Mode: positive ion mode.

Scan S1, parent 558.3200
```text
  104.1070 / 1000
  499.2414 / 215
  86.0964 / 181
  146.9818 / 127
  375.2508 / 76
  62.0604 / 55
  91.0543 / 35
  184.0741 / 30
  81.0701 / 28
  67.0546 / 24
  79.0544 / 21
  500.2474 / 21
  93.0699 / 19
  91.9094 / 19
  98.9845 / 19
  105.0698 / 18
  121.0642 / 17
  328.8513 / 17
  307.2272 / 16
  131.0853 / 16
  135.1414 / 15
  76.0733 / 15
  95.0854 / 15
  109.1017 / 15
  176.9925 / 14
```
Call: Tentative composition C28H49NO8P+. Another ion of the same compound would help confirm this. Confidence 0.67. RT 286 s.
Peak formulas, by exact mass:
104.1070: C5H14NO+
86.0964: C5H12N+
62.0604: C2H8NO+

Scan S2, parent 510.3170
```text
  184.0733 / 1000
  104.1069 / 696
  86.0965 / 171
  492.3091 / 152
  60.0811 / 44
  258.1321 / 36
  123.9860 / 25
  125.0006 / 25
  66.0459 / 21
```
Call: A weak lead: LPC 16:1;O, C24H48NO8P, [M+H]+. Confidence 0.95. RT 282 s.
Peak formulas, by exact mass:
492.3091: C24H47NO7P+
184.0733: C5H15NO4P+
104.1069: C5H14NO+
86.0965: C5H12N+
60.0811: C3H10N+

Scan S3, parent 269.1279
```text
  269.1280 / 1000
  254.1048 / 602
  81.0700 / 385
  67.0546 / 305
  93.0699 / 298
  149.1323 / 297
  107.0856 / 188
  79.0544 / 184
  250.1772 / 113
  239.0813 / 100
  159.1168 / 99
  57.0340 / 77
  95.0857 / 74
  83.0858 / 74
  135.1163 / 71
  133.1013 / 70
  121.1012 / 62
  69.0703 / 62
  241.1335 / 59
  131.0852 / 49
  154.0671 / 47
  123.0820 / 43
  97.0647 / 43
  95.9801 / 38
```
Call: Ion C16H17N2O2+, likely [M+H]+ of C16H16N2O2; structure open. This scan alone may not settle the call. Confidence 0.76. RT 284 s.
Peak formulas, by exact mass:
269.1280: C16H17N2O2+ (precursor)
254.1048: C15H14N2O2+•
241.1335: C15H17N2O+
239.0813: C14H11N2O2+
159.1168: C12H15+
133.1013: C10H13+
131.0852: C10H11+
121.1012: C9H13+
107.0856: C8H11+
97.0647: C6H9O+
95.0857: C7H11+
93.0699: C7H9+
83.0858: C6H11+
81.0700: C6H9+
79.0544: C6H7+
69.0703: C5H9+
67.0546: C5H7+
57.0340: C3H5O+

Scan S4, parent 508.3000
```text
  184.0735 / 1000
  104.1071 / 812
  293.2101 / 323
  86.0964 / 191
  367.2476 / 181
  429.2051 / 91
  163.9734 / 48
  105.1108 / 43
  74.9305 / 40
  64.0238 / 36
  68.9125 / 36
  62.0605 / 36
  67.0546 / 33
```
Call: Fragments with one fitting formula: 104.1071 C5H14NO+, 86.0964 C5H12N+. No formula scored well. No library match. RT 289 s.

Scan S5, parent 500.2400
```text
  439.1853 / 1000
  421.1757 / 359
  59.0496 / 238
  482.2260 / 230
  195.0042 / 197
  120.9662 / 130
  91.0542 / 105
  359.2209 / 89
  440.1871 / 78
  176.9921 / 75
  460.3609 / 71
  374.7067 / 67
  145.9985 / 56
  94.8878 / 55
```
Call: Fragments with one fitting formula: 91.0542 C7H7+, 59.0496 C3H7O+. Ranked ion formulas (unconfirmed): C26H34N3O7+, score 0.11. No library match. RT 276 s.

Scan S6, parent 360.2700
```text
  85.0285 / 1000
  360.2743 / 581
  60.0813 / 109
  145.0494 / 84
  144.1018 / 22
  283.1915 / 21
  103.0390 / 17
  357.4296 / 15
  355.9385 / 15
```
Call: Fragments with one fitting formula: 85.0285 C4H5O2+, 60.0813 C3H10N+. No formula scored well. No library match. RT 279 s.

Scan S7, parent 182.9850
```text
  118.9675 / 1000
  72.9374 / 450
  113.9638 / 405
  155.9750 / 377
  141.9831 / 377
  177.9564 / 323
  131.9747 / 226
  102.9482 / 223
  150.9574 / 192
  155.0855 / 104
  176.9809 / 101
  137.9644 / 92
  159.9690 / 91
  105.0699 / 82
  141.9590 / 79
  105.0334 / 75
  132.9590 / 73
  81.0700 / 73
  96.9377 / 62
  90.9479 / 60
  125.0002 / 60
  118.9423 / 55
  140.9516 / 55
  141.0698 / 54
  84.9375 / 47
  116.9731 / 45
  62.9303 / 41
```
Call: Likely inorganic or metal-containing ion. Confidence 0.80. RT 289 s.

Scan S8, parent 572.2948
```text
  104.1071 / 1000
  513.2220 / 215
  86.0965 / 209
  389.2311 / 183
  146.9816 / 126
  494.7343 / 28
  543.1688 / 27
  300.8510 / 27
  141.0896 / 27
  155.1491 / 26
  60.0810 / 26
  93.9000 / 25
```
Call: Tentative composition C26H48NNaO9P+. Confidence 0.56. RT 287 s.
Peak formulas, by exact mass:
513.2220: C23H39NaO9P+
146.9816: C2H5NaO4P+
104.1071: C5H14NO+
86.0965: C5H12N+

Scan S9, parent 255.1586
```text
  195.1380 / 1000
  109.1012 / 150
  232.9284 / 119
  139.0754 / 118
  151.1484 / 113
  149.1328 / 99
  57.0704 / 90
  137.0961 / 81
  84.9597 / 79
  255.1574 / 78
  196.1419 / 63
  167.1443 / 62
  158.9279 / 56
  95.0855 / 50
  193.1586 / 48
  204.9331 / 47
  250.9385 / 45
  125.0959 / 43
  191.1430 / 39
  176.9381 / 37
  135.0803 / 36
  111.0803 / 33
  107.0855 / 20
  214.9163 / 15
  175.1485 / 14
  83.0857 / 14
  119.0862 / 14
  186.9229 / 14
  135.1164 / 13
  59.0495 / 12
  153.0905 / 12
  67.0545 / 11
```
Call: Ion C14H23O4+, likely [M+H]+ of C14H22O4; structure open. Confidence 0.90. RT 287 s.
Peak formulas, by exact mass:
255.1574: C14H23O4+ (precursor)
195.1380: C12H19O2+
193.1586: C13H21O+
151.1484: C11H19+
149.1328: C11H17+
139.0754: C8H11O2+
137.0961: C9H13O+
125.0959: C8H13O+
109.1012: C8H13+
95.0855: C7H11+
57.0704: C4H9+

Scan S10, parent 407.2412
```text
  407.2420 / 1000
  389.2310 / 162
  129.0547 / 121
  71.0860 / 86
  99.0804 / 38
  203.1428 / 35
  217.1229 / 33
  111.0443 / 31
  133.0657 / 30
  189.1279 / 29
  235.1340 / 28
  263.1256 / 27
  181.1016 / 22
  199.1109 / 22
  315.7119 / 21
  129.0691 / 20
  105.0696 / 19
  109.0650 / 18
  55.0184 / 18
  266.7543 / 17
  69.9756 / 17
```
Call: Mass differences fit H2O to 389.2310. Fragments with one fitting formula: 129.0547 C6H9O3+, 111.0443 C6H7O2+, 109.0650 C7H9O+, 105.0696 C8H9+, 99.0804 C6H11O+, 71.0860 C5H11+, 55.0184 C3H3O+. No formula scored well. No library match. RT 281 s.

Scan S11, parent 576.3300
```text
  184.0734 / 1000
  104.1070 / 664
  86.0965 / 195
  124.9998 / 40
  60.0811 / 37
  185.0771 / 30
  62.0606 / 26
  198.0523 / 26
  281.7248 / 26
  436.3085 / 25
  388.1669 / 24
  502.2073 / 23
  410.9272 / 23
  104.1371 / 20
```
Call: Ion C28H51NO9P+, likely [M+H]+ of C28H50NO9P; structure open. Confidence 0.97. RT 280 s.
Peak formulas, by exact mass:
184.0734: C5H15NO4P+
124.9998: C2H6O4P+
104.1070: C5H14NO+
86.0965: C5H12N+

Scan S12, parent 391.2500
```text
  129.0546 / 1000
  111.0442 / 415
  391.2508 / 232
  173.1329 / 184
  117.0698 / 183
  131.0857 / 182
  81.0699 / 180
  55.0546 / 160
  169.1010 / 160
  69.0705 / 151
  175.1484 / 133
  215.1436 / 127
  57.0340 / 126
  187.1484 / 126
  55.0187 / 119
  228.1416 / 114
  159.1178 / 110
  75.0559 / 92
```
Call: Fragments with one fitting formula: 173.1329 C13H17+, 169.1010 C13H13+, 131.0857 C10H11+, 129.0546 C6H9O3+, 117.0698 C9H9+, 111.0442 C6H7O2+, 81.0699 C6H9+, 75.0559 C2H7N2O+, 69.0705 C5H9+, 57.0340 C3H5O+, 55.0546 C4H7+. No formula scored well. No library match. RT 272 s.

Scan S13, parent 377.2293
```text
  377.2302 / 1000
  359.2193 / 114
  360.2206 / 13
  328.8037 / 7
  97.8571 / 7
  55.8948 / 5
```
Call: Ion C20H34NaO5+, likely [M+Na]+ of C20H34O5; structure open. Confidence 0.75. RT 284 s.
Candidates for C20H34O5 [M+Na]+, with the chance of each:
30% dinoprost, CCCCCC(O)C=CC1C(O)CC(O)C1CC=CCCCC(=O)O
15% alprostadil, CCCCCC(O)C=CC1C(O)CC(=O)C1CCCCCCC(=O)O
55% not listed
Peak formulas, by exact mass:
377.2302: C20H34NaO5+ (precursor)
359.2193: C20H32NaO4+

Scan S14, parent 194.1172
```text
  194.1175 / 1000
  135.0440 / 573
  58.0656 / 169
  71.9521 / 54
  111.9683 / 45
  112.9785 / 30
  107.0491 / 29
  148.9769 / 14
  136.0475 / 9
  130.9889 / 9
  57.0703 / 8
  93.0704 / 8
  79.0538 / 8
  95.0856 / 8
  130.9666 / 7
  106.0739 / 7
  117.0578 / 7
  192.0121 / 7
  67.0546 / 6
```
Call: [M]+ of C11H16NO2; best candidate, uncertain: (4-carboxyphenyl)methyl-trimethylazanium, C[N+](C)(C)Cc1ccc(C(=O)O)cc1. Confidence 0.57. RT 290 s.
Candidates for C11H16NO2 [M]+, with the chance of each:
57% (4-carboxyphenyl)methyl-trimethylazanium, C[N+](C)(C)Cc1ccc(C(=O)O)cc1
6% (3-carboxyphenyl)methyl-trimethylazanium, C[N+](C)(C)Cc1cccc(C(=O)O)c1
37% not listed
Peak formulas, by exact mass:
194.1175: C11H16NO2+ (precursor)
135.0440: C8H7O2+
107.0491: C7H7O+
58.0656: C3H8N+

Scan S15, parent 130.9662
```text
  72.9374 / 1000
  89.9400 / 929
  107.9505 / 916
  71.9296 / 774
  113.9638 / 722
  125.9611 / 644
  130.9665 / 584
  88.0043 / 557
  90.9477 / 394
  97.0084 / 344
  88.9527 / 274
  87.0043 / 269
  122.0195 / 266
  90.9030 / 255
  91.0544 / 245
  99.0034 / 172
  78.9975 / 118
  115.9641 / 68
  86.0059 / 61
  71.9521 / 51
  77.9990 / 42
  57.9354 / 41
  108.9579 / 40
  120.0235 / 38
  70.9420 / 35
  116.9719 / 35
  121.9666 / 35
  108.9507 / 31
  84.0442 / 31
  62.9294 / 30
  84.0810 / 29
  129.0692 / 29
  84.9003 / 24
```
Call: Likely inorganic or metal-containing ion. Confidence 0.80. RT 291 s.

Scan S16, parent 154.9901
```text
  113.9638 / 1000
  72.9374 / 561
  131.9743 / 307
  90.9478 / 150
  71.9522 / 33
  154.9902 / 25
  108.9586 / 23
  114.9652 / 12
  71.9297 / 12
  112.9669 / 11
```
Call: Likely inorganic or metal-containing ion. Confidence 0.80. RT 289 s.

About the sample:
Species: Mus musculus
Acquired on: Q Exactive
Preparation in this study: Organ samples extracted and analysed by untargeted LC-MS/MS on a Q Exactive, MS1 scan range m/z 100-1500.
Material: lung
Sex: female
Study: ABX 3D Mouse Plates 22-28
